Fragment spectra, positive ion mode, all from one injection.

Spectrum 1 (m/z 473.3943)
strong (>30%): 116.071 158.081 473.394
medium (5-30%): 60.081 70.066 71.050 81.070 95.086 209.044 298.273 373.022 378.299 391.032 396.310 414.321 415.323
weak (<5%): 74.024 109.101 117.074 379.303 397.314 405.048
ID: Small ions: 158.081 C7H12NO3+, 116.071 C5H10NO2+, 109.101 C8H13+, 95.086 C7H11+. Elutes at 38.7 min.

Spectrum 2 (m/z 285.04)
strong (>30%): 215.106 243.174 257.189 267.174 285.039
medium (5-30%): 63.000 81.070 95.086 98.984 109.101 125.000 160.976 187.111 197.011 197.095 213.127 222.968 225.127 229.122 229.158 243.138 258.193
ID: No confident match or formula. Elutes at 38.8 min.

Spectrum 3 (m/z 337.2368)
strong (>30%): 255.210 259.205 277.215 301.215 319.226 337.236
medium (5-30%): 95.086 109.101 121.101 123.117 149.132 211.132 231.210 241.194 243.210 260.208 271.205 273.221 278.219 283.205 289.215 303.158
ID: Small ions: 149.132 C11H17+, 123.117 C9H15+, 109.101 C8H13+, 95.086 C7H11+. Elutes at 38.8 min.

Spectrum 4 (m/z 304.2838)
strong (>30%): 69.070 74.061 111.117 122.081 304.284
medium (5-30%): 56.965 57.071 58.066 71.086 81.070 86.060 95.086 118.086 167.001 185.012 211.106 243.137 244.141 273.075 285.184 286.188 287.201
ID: Small ions: 122.081 C4H12NO3+, 118.086 C5H12NO2+, 95.086 C7H11+. Elutes at 38.8 min.

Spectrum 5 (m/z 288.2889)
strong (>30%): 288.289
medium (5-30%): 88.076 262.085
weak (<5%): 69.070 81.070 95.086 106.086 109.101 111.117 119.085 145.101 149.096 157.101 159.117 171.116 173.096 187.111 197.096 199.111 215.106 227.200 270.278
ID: Small ions: 106.086 C4H12NO2+, 88.076 C4H10NO+. Elutes at 38.8 min.

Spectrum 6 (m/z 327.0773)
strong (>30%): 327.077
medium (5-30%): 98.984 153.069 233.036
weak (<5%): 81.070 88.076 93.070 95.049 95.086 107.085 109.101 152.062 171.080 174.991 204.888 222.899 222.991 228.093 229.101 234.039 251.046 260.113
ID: Small ions: 171.080 C12H11O+, 109.101 C8H13+, 107.085 C8H11+, 95.086 C7H11+, 95.049 C6H7O+. Elutes at 38.8 min.

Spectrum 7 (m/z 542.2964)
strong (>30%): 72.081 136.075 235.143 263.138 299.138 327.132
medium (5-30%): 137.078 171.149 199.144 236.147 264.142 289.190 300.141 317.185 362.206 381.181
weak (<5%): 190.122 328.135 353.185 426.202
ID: Small ions: 171.149 C9H19N2O+, 136.075 C8H10NO+. Elutes at 38.9 min.

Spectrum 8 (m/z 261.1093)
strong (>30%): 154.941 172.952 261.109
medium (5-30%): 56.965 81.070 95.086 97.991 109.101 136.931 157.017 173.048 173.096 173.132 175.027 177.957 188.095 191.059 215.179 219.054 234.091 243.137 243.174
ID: Small ions: 109.101 C8H13+, 95.086 C7H11+. Elutes at 38.9 min.

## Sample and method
Organism: Aspergillus wentii
MS platform: Q Exactive
Study design: Fungal artificial chromosome mass spectrometry (FAC-MS) study in which Aspergillus species extracts are used to detect metabolites from heterologously expressed biosynthetic gene clusters. Runs cover A. aculeatus, A. terreus and A. wentii, four each.
Study: FAC-MS A terreus
